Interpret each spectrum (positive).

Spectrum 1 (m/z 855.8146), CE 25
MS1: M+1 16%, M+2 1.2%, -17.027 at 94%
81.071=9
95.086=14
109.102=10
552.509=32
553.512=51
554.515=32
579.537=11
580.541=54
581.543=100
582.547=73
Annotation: Ion formula C52H107N2O6+; adduct and structure open. This ion alone may not settle the call. It comes off at 17.3 min.

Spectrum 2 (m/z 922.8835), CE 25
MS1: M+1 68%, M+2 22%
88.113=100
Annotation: Ion formula C58H116NO6+; adduct and structure open. Likely class: Glycerolipids. It comes off at 17.3 min.

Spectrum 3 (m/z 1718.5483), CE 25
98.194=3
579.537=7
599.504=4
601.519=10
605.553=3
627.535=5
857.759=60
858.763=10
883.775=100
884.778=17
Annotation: Best ion formula, uncertain: C110H205O12+. This ion alone may not settle the call. Much of the strong signal is not assigned to this ion. It comes off at 17.3 min.

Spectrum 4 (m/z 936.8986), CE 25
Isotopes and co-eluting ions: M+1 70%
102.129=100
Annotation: Ion formula C59H118NO6+; adduct and structure open. Likely class: Glycerolipids. It comes off at 17.3 min.

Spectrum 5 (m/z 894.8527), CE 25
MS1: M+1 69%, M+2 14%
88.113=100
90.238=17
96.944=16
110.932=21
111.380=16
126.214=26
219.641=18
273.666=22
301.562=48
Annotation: Ion formula C56H112NO6+; adduct and structure open. Much of the strong signal is not assigned to this ion. It comes off at 17.3 min.

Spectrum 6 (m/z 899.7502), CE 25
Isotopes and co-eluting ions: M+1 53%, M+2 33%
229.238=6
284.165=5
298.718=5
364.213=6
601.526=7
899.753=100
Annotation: Ion formula C55H104KO6+; adduct and structure open. This ion alone may not settle the call. It comes off at 17.3 min.

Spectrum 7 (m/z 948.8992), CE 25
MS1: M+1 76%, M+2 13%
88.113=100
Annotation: Best ion formula, uncertain: C60H118NO6+. This scan alone may not settle the call. It comes off at 17.3 min.

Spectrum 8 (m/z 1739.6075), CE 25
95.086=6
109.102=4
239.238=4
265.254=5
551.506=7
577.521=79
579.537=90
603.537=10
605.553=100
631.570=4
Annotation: Ion formula C110H212NO12+; adduct and structure open. This ion alone may not settle the call. Much of the strong signal is not assigned to this ion. It comes off at 17.3 min.

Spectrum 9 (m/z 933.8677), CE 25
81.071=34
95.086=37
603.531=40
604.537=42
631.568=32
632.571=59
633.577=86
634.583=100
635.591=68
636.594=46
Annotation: By mass alone: 95.086 C7H11+, 81.071 C6H9+. It comes off at 17.4 min.

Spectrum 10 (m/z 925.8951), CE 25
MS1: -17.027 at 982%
88.113=100 (C5H14N+)
89.116=24
857.761=6
Annotation: Best ion formula, uncertain: C57H117N2O6+. This ion alone may not settle the call. It comes off at 17.4 min.

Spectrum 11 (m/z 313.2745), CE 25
81.071=7 (C6H9+)
83.086=6 (C6H11+)
85.102=8 (C6H13+)
95.086=12 (C7H11+)
97.102=5 (C7H13+)
109.102=7 (C8H13+)
123.117=4 (C9H15+ (C10H22O3 lost))
257.248=5
271.228=10
313.275=100 (C19H37O3+ precursor)
Annotation: Probably MG 16:0, C19H38O4, as [M+H-H2O]+. It comes off at 17.4 min.

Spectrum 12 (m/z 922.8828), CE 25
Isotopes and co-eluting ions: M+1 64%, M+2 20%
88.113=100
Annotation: Ion formula C58H116NO6+; adduct and structure open. Likely class: Glycerolipids. It comes off at 17.4 min.

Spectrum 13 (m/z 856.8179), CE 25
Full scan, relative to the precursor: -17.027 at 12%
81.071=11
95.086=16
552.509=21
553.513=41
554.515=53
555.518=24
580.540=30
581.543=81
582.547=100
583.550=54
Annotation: By mass alone: 95.086 C7H11+, 81.071 C6H9+. It comes off at 17.4 min.

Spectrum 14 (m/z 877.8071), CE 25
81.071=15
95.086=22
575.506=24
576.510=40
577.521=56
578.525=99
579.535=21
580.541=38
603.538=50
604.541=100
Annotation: Best ion formula, uncertain: C55H106NO6+. The selected precursor is its M+1 isotope peak. It comes off at 17.4 min.

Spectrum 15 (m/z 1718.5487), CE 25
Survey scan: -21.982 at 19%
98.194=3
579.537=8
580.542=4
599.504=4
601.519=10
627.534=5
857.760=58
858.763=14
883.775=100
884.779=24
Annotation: Best ion formula, uncertain: C110H205O12+. This ion alone may not settle the call. Much of the strong signal is not assigned to this ion. It comes off at 17.4 min.

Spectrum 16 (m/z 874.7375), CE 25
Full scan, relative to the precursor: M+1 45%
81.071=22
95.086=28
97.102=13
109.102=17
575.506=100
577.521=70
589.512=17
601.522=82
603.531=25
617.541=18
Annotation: By mass alone: 109.102 C8H13+, 97.102 C7H13+, 95.086 C7H11+, 81.071 C6H9+. It comes off at 17.4 min.

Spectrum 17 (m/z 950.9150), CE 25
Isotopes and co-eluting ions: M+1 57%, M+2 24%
85.102=7 (C6H13+)
88.113=3
102.129=100
Annotation: Best ion formula, uncertain: C60H120NO6+. Likely class: Glycerolipids. It comes off at 17.5 min.

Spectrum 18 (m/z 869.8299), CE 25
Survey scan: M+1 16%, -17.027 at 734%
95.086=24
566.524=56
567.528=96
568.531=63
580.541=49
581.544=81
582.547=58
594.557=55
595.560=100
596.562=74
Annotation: By mass alone: 95.086 C7H11+. It comes off at 17.5 min.

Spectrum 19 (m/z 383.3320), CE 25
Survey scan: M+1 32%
81.071=4 (C6H9+)
95.086=1 (C7H11+)
107.050=1 (C7H7O+)
109.102=1 (C8H13+)
135.118=1 (C10H15+)
157.102=1 (C12H13+)
163.149=1 (C12H19+)
247.243=1 (C18H31+ (C9H12O lost))
365.320=1
383.332=100 (C27H43O+ precursor)
Annotation: [M+H]+ of C27H42O; best candidate, uncertain: 3,5-cholestadien-7-one, CC(C)CCCC(C)C1CCC2C3C(=O)C=C4C=CCCC4(C)C3CCC12C. Likely class: Steroids and steroid derivatives. It comes off at 17.5 min.
Structure candidates, most likely first: 51% 3,5-cholestadien-7-one, CC(C)CCCC(C)C1CCC2C3C(=O)C=C4C=CCCC4(C)C3CCC12C as [M+H]+; 13% CC(C)CCCC(C)C1CCC2C3=CC=C4CC(=O)CCC4(C)C3CCC21C as [M+H]+; 4% 7-Oxocholesterol, CC(C)CCCC(C)C1CCC2C3C(=O)C=C4CC(O)CCC4(C)C3CCC12C as [M+H-H2O]+; 4% CC(C)CCCC(C)C1CCC2C3C(C=O)=C4C=CCCC4(C)C3CCC12C as [M+H]+; 28% other

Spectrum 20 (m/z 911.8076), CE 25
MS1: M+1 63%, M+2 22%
95.086=1 (C7H11+)
227.940=1
605.553=6
607.567=4 (C37H76NaO4+)
608.565=1
609.567=1
627.536=9 (C39H72NaO4+)
629.552=4 (C39H74NaO4+)
655.569=1 (C41H76NaO4+)
911.807=100 (C57H108NaO6+ precursor)
Annotation: Likely formula C57H108O6 ([M+Na]+, ion C57H108NaO6+). Likely class: Glycerolipids. It comes off at 17.5 min.

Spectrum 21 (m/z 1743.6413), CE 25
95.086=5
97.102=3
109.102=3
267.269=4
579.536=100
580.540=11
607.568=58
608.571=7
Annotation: Ion formula C110H216NO12+; adduct and structure open. This ion alone may not settle the call. Much of the strong signal is not assigned to this ion. It comes off at 17.5 min.

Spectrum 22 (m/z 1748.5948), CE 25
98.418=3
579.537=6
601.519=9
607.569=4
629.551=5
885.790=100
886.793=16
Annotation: Ion formula C110H212NaO12+; adduct and structure open. This ion alone may not settle the call. Much of the strong signal is not assigned to this ion. It comes off at 17.6 min.

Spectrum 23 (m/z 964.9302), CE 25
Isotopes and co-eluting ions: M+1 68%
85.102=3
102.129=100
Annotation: Best ion formula, uncertain: C61H122NO6+. This scan alone may not settle the call. It comes off at 17.6 min.

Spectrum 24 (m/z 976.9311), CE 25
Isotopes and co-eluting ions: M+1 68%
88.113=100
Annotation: Best ion formula, uncertain: C62H122NO6+. This scan alone may not settle the call. It comes off at 17.6 min.

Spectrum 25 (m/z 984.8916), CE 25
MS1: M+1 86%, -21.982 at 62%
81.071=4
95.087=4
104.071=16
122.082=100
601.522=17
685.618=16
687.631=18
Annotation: Best ion formula, uncertain: C63H116NO6+. The selected precursor is its M+2 isotope peak. It comes off at 17.6 min.

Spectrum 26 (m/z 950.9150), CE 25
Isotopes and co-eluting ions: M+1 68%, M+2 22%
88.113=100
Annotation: Best ion formula, uncertain: C60H120NO6+. This scan alone may not settle the call. It comes off at 17.6 min.

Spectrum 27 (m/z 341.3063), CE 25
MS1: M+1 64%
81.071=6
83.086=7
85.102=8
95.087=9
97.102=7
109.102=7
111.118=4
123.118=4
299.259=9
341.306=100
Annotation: By mass alone: 123.118 C9H15+, 111.118 C8H15+, 109.102 C8H13+, 97.102 C7H13+, 95.087 C7H11+, 85.102 C6H13+, 83.086 C6H11+, 81.071 C6H9+. It comes off at 17.6 min.

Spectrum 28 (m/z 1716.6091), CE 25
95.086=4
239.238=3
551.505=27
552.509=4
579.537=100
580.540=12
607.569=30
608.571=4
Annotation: Ion formula C110H212NaO10+; adduct and structure open. This ion alone may not settle the call. Much of the strong signal is not assigned to this ion. It comes off at 17.6 min.

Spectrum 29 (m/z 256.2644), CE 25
81.071=2 (C6H9+ (C10H25NO lost))
88.077=1 (C4H10NO+ (C12H24 lost))
102.092=2 (C5H12NO+ (C11H22 lost))
110.001=1
256.264=100 (C16H34NO+ precursor)
Annotation: Likely formula C16H33NO ([M+H]+, ion C16H34NO+). It comes off at 17.6 min.
Structure candidates for C16H33NO [M+H]+, most likely first: 38% Palmitamide, CCCCCCCCCCCCCCCC(N)=O; 62% other

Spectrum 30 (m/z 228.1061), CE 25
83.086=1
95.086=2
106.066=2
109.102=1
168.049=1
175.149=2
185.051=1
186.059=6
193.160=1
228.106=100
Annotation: Neutral losses: C3H6 to 186.059. By mass alone: 109.102 C8H13+, 106.066 C7H8N+, 95.086 C7H11+, 83.086 C6H11+. It comes off at 17.6 min.

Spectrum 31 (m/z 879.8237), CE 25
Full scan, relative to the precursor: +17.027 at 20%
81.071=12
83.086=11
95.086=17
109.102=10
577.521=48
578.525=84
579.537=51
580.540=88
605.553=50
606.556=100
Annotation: Ion formula C55H108NO6+; adduct and structure open. The selected precursor is its M+1 isotope peak. It comes off at 17.6 min.

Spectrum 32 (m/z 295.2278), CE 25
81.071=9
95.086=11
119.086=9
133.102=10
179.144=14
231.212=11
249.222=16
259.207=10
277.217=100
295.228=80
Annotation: Likely formula C18H30O3 ([M+H]+, ion C18H31O3+). It comes off at 17.7 min.

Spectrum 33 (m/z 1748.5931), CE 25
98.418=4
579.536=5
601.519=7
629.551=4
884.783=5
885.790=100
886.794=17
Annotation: Ion formula C110H212NaO12+; adduct and structure open. This ion alone may not settle the call. Much of the strong signal is not assigned to this ion. It comes off at 17.7 min.

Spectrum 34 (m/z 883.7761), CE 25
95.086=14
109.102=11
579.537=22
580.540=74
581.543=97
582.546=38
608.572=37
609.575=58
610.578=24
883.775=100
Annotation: Best ion formula, uncertain: C55H104NaO6+. The spectrum may be mixed. It comes off at 17.7 min.

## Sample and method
Organism or sample type: Mus musculus
Acquired on: Thermo Q Exactive Plus Orbitrap
Study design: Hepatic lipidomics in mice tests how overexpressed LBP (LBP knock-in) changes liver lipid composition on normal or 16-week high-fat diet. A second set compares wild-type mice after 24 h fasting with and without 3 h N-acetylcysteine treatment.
Material: liver
Time: 16 weeks
Method: positive mode, reversed phase C18
Genotype: LBP overexpression knock-in (LBP KI/KI)
Treatment: normal diet
Dataset: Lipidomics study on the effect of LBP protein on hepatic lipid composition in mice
